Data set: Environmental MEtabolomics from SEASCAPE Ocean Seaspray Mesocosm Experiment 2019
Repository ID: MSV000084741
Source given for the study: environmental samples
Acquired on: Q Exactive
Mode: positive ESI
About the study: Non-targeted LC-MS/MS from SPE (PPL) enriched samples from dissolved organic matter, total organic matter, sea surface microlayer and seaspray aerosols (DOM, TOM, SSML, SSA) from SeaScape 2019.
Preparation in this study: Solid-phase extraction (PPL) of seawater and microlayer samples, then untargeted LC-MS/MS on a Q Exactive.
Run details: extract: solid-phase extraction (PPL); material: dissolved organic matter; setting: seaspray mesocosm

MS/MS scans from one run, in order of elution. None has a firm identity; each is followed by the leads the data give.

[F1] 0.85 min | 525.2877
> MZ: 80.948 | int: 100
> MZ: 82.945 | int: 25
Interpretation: Composition C22H46NaO12+; not identified further. Another ion of the same compound would help confirm this.

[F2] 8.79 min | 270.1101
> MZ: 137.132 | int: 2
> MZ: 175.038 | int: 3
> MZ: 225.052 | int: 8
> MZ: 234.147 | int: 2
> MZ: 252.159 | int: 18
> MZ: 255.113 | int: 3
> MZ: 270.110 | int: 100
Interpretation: Neutral losses: C2H7N to 225.052. Composition C14H17NNaO3+; not identified further. Another ion of the same compound would help confirm this.

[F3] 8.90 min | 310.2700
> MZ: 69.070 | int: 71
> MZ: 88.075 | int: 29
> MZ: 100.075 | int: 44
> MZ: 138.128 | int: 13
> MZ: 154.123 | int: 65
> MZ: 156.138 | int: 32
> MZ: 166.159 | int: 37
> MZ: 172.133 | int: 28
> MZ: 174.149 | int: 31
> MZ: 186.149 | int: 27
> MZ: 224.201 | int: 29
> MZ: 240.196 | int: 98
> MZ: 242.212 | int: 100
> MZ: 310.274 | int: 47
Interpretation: Small ions: 174.149 C9H20NO2+, 100.075 C5H10NO+, 88.075 C4H10NO+, 69.070 C5H9+. No formula scored well. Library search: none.
